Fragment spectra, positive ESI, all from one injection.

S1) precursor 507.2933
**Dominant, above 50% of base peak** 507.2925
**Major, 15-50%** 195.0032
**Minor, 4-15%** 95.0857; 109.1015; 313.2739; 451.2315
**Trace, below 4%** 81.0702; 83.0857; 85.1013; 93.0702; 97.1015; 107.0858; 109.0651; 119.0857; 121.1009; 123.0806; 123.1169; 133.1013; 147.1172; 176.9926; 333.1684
Tentative composition C26H44NaO8+. A better scan would help confirm this. tR 612 s.

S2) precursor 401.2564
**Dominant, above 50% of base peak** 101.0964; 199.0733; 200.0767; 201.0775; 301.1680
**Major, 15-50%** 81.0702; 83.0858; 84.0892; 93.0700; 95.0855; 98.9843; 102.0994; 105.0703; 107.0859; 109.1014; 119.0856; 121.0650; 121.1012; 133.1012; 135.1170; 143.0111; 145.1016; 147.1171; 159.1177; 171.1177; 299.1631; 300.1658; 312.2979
By mass alone: 147.1171 C11H15+, 145.1016 C11H13+, 135.1170 C10H15+, 133.1012 C10H13+, 121.1012 C9H13+, 121.0650 C8H9O+, 119.0856 C9H11+, 109.1014 C8H13+, 107.0859 C8H11+, 105.0703 C8H9+, 101.0964 C6H13O+, 95.0855 C7H11+, 93.0700 C7H9+, 83.0858 C6H11+, 81.0702 C6H9+. tR 629 s.

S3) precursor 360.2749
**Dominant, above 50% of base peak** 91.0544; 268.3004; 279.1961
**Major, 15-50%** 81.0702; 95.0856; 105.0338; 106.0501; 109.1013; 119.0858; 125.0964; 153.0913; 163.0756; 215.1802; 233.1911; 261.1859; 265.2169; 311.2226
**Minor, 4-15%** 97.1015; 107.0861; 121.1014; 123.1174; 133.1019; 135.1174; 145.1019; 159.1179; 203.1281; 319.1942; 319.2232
Tentative composition C19H38NO5+. Estimated probability 0.57. tR 631 s.
Fragment ions: 81.0702 = C6H9+ | 91.0544 = C7H7+ | 95.0856 = C7H11+ | 97.1015 = C7H13+ | 105.0338 = C7H5O+ | 106.0501 = C3H8NO3+ | 107.0861 = C8H11+ | 109.1013 = C8H13+ | 119.0858 = C9H11+ | 121.1014 = C9H13+ | 123.1174 = C9H15+ | 125.0964 = C8H13O+ | 133.1019 = C10H13+ | 135.1174 = C10H15+ | 145.1019 = C11H13+ | 153.0913 = C9H13O2+ | 159.1179 = C12H15+ | 163.0756 = C10H11O2+ | 203.1281 = C10H19O4+ | 215.1802 = C16H23+ | 233.1911 = C16H25O+ | 261.1859 = C17H25O2+ (loss of C2H13NO3) | 265.2169 = C17H29O2+ (loss of C2H9NO3) | 279.1961 = C17H27O3+ (loss of C2H11NO2) | 311.2226 = C18H31O4+ (loss of CH7NO)

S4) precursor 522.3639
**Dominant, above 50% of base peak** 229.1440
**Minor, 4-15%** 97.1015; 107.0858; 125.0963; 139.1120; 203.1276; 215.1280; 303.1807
C26H52NO9+; most likely C26H48O9 as [M+NH4]+. No structure assigned. Estimated probability 0.86. tR 637 s.
Fragment ions: 97.1015 = C7H13+ | 107.0858 = C8H11+ | 125.0963 = C8H13O+ | 139.1120 = C9H15O+ | 203.1276 = C10H19O4+ | 215.1280 = C11H19O4+ | 229.1440 = C12H21O4+ | 303.1807 = C15H27O6+

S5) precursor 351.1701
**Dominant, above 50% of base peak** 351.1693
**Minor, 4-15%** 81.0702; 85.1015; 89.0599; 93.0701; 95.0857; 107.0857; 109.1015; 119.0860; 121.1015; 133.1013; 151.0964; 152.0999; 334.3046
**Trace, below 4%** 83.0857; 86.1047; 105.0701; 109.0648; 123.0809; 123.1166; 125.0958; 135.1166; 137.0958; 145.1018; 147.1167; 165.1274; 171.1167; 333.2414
C17H29NaO4P+; most likely C17H29O4P as [M+Na]+. No structure assigned. Another ion of the same compound would help confirm this. Estimated probability 0.81. tR 648 s.
Fragment ions: 81.0702 = C6H9+ | 83.0857 = C6H11+ | 85.1015 = C6H13+ | 93.0701 = C7H9+ | 95.0857 = C7H11+ | 105.0701 = C8H9+ | 107.0857 = C8H11+ | 109.0648 = C7H9O+ | 109.1015 = C8H13+ | 119.0860 = C9H11+ | 121.1015 = C9H13+ | 123.0809 = C8H11O+ | 123.1166 = C9H15+ | 125.0958 = C8H13O+ | 133.1013 = C10H13+ | 135.1166 = C10H15+ | 137.0958 = C9H13O+ | 145.1018 = C11H13+ | 147.1167 = C11H15+ | 165.1274 = C11H17O+ | 171.1167 = C13H15+ | 351.1693 = precursor

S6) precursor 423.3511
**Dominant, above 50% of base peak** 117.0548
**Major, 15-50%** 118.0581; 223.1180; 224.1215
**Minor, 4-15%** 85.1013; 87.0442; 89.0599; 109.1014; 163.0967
C22H48NO6+; most likely C22H44O6 as [M+NH4]+. No structure assigned. What was isolated is the M+1 isotope of that ion. Estimated probability 0.82. tR 675 s.

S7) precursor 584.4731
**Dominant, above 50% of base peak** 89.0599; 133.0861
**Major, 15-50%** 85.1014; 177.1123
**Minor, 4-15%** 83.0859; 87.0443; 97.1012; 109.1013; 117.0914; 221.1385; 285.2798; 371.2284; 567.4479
[M+NH4]+ of C30H62O9; a weak lead is CCCCCCCCCCCCCCOCCOCCOCCOCCOCCOCCOCCOCCO or something close to it. Class: Organooxygen compounds. Estimated probability 0.53. tR 680 s.
Fragment ions: 83.0859 = C6H11+ | 85.1014 = C6H13+ | 87.0443 = C4H7O2+ | 89.0599 = C4H9O2+ | 97.1012 = C7H13+ | 109.1013 = C8H13+ | 117.0914 = C6H13O2+ | 133.0861 = C6H13O3+ | 177.1123 = C8H17O4+ | 221.1385 = C10H21O5+ | 285.2798 = C18H37O2+ | 371.2284 = C16H35O9+ | 567.4479 = C30H63O9+ (loss of NH3)
Ranked candidates for C30H62O9 [M+NH4]+: 0.44 CCCCCCCCCCCCCCOCCOCCOCCOCCOCCOCCOCCOCCO | 0.56 not listed

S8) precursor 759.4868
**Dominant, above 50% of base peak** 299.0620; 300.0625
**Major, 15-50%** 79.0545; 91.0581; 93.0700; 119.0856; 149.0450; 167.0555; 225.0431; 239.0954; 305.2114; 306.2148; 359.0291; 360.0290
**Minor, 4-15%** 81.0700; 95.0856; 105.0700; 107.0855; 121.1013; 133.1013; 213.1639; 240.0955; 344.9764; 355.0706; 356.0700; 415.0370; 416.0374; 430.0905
By mass alone: 149.0450 C5H9O5+, 133.1013 C10H13+, 121.1013 C9H13+, 119.0856 C9H11+, 107.0855 C8H11+, 105.0700 C8H9+, 95.0856 C7H11+, 93.0700 C7H9+, 81.0700 C6H9+, 79.0545 C6H7+. tR 682 s.

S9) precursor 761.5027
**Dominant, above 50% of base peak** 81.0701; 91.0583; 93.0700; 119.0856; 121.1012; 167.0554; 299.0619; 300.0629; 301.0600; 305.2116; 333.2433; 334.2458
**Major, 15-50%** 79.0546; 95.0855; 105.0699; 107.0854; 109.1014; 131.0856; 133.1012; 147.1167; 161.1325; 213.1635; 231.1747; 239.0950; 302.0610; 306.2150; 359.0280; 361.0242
By mass alone: 161.1325 C12H17+, 147.1167 C11H15+, 133.1012 C10H13+, 131.0856 C10H11+, 121.1012 C9H13+, 119.0856 C9H11+, 109.1014 C8H13+, 107.0854 C8H11+, 105.0699 C8H9+, 95.0855 C7H11+, 93.0700 C7H9+, 81.0701 C6H9+, 79.0546 C6H7+. tR 688 s.

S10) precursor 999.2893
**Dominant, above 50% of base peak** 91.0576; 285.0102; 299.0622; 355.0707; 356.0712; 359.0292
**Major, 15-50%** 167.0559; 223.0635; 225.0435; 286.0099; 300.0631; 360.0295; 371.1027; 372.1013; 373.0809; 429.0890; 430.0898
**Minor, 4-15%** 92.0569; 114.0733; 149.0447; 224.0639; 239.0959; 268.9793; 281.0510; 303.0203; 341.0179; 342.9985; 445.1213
Reads as siloxane background ion. Estimated probability 0.95. tR 700 s.

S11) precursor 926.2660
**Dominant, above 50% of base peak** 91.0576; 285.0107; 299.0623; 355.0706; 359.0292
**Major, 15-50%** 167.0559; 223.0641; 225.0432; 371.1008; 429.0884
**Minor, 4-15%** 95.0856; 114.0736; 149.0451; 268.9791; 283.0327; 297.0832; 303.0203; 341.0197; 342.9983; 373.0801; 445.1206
Reads as siloxane background ion. Estimated probability 0.95. tR 706 s.

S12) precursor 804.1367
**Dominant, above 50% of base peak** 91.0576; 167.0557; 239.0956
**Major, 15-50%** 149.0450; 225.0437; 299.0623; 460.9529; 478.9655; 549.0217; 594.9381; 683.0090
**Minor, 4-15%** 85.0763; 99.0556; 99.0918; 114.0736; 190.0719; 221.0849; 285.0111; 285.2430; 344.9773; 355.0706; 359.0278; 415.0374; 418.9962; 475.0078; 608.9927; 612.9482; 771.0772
Reads as siloxane background ion. Estimated probability 0.95. tR 739 s.

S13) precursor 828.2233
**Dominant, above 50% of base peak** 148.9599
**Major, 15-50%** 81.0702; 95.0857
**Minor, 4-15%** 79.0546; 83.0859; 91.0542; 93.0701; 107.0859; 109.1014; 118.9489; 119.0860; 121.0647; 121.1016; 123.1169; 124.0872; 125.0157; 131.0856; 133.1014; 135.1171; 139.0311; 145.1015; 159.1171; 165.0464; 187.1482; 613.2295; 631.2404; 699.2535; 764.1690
By mass alone: 159.1171 C12H15+, 145.1015 C11H13+, 135.1171 C10H15+, 133.1014 C10H13+, 131.0856 C10H11+, 124.0872 C6H10N3+, 123.1169 C9H15+, 121.1016 C9H13+, 121.0647 C8H9O+, 119.0860 C9H11+, 109.1014 C8H13+, 107.0859 C8H11+, 95.0857 C7H11+, 93.0701 C7H9+, 91.0542 C7H7+, 83.0859 C6H11+, 81.0702 C6H9+, 79.0546 C6H7+. tR 748 s.

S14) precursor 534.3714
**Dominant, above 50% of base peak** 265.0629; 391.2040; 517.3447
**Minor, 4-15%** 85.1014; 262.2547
Tentative composition C31H53NO4P+. Class: Organic phosphoric acids and derivatives. Estimated probability 0.68. tR 766 s.
Fragment ions: 85.1014 = C6H13+ | 265.0629 = C13H14O4P+ | 391.2040 = C22H32O4P+ | 517.3447 = C31H50O4P+ (loss of NH3)

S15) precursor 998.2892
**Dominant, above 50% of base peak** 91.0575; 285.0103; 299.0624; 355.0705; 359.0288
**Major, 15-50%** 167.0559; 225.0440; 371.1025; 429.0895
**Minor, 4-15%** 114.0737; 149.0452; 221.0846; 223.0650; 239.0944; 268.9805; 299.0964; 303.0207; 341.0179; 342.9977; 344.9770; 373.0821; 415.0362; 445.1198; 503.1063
Reads as siloxane background ion. Estimated probability 0.95. tR 778 s.

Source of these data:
Source given for the study: environmental samples
MS platform: Q Exactive
Sample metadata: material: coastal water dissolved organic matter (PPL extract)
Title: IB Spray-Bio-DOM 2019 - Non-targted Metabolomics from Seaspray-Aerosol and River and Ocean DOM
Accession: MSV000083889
